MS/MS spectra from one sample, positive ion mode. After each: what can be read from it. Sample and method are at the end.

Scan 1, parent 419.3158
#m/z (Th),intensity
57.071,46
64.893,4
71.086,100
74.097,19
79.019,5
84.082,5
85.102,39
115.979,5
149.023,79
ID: Ion C26H43O4+, likely [M+H]+ of C26H42O4; structure open. Likely class: Benzene and substituted derivatives. (p = 0.97). Retention 0.7 min.
Peak formulas, by exact mass: 57.071 = C4H9+; 71.086 = C5H11+; 79.019 = C5H3O+; 85.102 = C6H13+; 149.023 = C8H5O3+
Ranked candidates for C26H42O4 [M+H]+: Diisononyl phthalate, CC(C)CCCCCCOC(=O)c1ccccc1C(=O)OCCCCCCC(C)C 0.30; Bis(3,5,5-trimethylhexyl) phthalate, CC(CCOC(=O)c1ccccc1C(=O)OCCC(C)CC(C)(C)C)CC(C)(C)C 0.05; bis(2,4-dimethylheptyl) benzene-1,2-dicarboxylate, CCCC(C)CC(C)COC(=O)c1ccccc1C(=O)OCC(C)CC(C)CCC 0.03; something else 0.62

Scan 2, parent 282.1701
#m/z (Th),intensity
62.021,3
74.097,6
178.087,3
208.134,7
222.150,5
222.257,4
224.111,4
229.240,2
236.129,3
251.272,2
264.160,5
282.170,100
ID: Ion C15H24NO4+, likely [M+H]+ of C15H23NO4; structure open. (p = 0.81). Retention 0.7 min.
Peak formulas, by exact mass: 74.097 = C4H12N+; 178.087 = C10H12NO2+; 208.134 = C12H18NO2+ (C3H6O2 lost); 222.150 = C13H20NO2+ (C2H4O2 lost); 236.129 = C13H18NO3+ (C2H6O lost); 264.160 = C15H22NO3+ (H2O lost); 282.170 = precursor
Ranked candidates for C15H23NO4 [M+H]+: 11-azaartemisinin, CC1CCC2C(C)C(O)=NC3OC4(C)CCC1C32OO4 0.16; CC1CCC2CC(=O)N(C)C3OC4(C)CCC1C23OO4 0.09; ethyl 4-[bis(2-hydroxypropyl)amino]benzoate, CCOC(=O)c1ccc(N(CC(C)O)CC(C)O)cc1 0.08; something else 0.67

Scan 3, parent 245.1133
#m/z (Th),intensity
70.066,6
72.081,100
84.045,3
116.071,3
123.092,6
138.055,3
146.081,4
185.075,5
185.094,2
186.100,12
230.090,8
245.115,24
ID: [M+H]+ of C10H16N2O5, probably palythine, COC1C(=N)CC(O)(CO)CC1=NCC(=O)O. Likely class: Carboxylic acids and derivatives. (p = 0.80). Retention 0.6 min.
Peak formulas, by exact mass: 70.066 = C4H8N+; 72.081 = C4H10N+; 123.092 = C7H11N2+; 146.081 = C6H12NO3+ (C4H5NO2 lost); 245.115 = precursor
Ranked candidates for C10H16N2O5 [M+H]+: palythine, COC1C(=N)CC(O)(CO)CC1=NCC(=O)O 0.80; something else 0.20

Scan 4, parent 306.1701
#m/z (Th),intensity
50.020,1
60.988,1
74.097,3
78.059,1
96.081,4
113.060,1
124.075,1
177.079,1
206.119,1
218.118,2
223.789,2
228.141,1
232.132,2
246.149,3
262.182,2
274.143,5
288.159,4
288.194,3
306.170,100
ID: Tentative composition C17H24NO4+. Retention 0.7 min.

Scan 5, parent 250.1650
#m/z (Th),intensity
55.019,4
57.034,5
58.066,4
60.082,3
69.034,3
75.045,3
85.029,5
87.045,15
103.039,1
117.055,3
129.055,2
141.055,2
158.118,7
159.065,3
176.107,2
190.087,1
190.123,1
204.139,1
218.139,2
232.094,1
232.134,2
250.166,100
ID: Ion C11H24NO5+, likely [M]+ of C11H24NO5; structure open. (p = 0.70). Retention 0.6 min.
Peak formulas, by exact mass: 55.019 = C3H3O+; 57.034 = C3H5O+; 58.066 = C3H8N+; 60.082 = C3H10N+; 69.034 = C4H5O+; 75.045 = C3H7O2+; 85.029 = C4H5O2+; 87.045 = C4H7O2+; 103.039 = C4H7O3+; 117.055 = C5H9O3+; 129.055 = C6H9O3+; 158.118 = C8H16NO2+ (C3H8O3 lost); 218.139 = C10H20NO4+ (CH4O lost); 250.166 = precursor

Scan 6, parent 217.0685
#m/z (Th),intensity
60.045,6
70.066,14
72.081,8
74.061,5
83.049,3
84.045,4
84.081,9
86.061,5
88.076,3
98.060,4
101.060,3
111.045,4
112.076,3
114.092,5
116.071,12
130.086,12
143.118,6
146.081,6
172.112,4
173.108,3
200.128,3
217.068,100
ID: By mass alone: 112.076 C6H10NO+, 101.060 C5H9O2+, 98.060 C5H8NO+, 86.061 C4H8NO+, 84.045 C4H6NO+, 74.061 C3H8NO+, 70.066 C4H8N+, 60.045 C2H6NO+. Often a marker: 84.045 (glutamate or glutamine fragment), 70.066 (proline immonium); isomers are possible. Retention 0.6 min.

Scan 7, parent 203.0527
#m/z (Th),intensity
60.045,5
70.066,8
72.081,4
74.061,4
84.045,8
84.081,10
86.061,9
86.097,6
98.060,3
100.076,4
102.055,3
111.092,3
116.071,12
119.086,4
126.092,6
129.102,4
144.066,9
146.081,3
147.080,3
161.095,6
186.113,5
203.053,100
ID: By mass alone: 98.060 C5H8NO+, 84.045 C4H6NO+, 60.045 C2H6NO+. Often a marker: 84.045 (glutamate or glutamine fragment); isomers are possible. Retention 0.6 min.

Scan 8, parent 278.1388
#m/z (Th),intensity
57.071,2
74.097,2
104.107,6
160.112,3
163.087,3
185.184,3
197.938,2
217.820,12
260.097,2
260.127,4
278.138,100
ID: Ion formula C15H20NO4+; adduct and structure open. This scan alone may not settle the call. Retention 0.7 min.

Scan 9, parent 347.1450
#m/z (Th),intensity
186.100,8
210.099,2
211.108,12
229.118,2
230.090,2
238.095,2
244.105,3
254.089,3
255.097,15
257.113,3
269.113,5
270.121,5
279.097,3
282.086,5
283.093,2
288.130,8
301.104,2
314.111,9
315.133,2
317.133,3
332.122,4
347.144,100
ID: Ion C14H23N2O8+, likely [M+H]+ of C14H22N2O8; structure open. This scan alone may not settle the call. (p = 0.75). Retention 0.7 min.
Peak formulas, by exact mass: 211.108 = C10H15N2O3+; 229.118 = C10H17N2O4+; 230.090 = C9H14N2O5+•; 238.095 = C11H14N2O4+•; 244.105 = C10H16N2O5+•; 255.097 = C11H15N2O5+ (C3H8O3 lost); 257.113 = C11H17N2O5+ (C3H6O3 lost); 269.113 = C12H17N2O5+ (C2H6O3 lost); 270.121 = C12H18N2O5+•; 279.097 = C13H15N2O5+ (CH8O3 lost); 282.086 = C12H14N2O6+•; 283.093 = C12H15N2O6+ (C2H8O2 lost); 301.104 = C12H17N2O7+ (C2H6O lost); 314.111 = C13H18N2O7+•; 332.122 = C13H20N2O8+•; 347.144 = precursor
Ranked candidates for C14H22N2O8 [M+H]+: Porphyra-334, COC1=C(NC(C(=O)O)C(C)O)CC(O)(CO)CC1=NCC(=O)O 0.12; Mytilin B, COC1=C(NCC(=O)O)CC(O)(CO)CC1=NC(C(=O)O)C(C)O 0.05; something else 0.83

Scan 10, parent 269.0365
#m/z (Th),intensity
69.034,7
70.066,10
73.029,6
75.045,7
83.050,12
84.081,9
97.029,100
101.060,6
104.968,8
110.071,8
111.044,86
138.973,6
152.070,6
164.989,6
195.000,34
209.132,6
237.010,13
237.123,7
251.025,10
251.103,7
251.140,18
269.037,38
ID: Mass differences fit CH4O to 237.010. Ranked ion formulas (unconfirmed): C16H10ClO2+ 0.65; C15H10O3P+ 0.17. Assuming C16H10ClO2+: fragments: 251.025 C16H8ClO+, 97.029 C5H5O2+, 69.034 C4H5O+. Retention 0.6 min.

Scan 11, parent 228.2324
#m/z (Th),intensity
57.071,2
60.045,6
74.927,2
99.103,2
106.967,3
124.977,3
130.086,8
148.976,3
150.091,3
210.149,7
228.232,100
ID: Ion formula C14H30NO+; adduct and structure open. This scan alone may not settle the call. Retention 0.7 min.

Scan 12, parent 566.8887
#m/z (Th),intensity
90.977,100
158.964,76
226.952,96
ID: Likely inorganic or metal-containing ion. (p = 0.80). Retention 0.6 min.

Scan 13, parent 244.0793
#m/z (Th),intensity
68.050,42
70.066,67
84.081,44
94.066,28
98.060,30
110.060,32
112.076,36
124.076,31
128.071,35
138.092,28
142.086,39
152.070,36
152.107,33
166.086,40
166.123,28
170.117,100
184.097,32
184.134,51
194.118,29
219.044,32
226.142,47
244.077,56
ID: Tentative composition C8H15NNaO6+. Another ion of the same compound would help confirm this. (p = 0.71). Retention 0.6 min.
Peak formulas, by exact mass: 68.050 = C4H6N+; 70.066 = C4H8N+; 84.081 = C5H10N+; 94.066 = C6H8N+; 98.060 = C5H8NO+; 110.060 = C6H8NO+; 112.076 = C6H10NO+; 124.076 = C7H10NO+; 128.071 = C6H10NO2+; 142.086 = C7H12NO2+; 152.070 = C8H10NO2+ (H5NaO4 lost); 244.077 = precursor

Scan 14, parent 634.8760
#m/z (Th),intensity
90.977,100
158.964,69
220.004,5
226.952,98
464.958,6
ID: Likely inorganic or metal-containing ion. (p = 0.80). Retention 0.6 min.

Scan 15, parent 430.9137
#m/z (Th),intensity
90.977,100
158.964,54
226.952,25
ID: Probably not a sample metabolite as such: salt cluster ion, C6H6O12Na7+. (p = 0.84). Retention 0.6 min.

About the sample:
Source given for the study: environmental samples
Mass spectrometer: Q Exactive HF
Preparation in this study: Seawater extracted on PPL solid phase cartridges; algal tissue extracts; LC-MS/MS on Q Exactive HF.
Sample: setting: kelp forest site 1; material: seawater dissolved organic matter; extract: PPL solid phase extraction; water position: Mid_water
Data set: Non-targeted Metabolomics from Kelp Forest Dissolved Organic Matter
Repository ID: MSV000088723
